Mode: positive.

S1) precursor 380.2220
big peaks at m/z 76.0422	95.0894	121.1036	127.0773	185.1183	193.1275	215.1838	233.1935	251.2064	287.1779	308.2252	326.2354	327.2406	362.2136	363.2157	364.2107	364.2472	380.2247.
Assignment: Neutral losses: H2O to 362.2136. Fragments with one fitting formula: 121.1036 C9H13+. RT = 271 s

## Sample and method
Organism or sample type: Homo sapiens
Mass spectrometer: maXis
Preparation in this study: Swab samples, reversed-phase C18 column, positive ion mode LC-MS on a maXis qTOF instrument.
Run details: method: C18 column, positive mode, maXis; material: swab, ear
Title: Surferbiome Morocco
Repository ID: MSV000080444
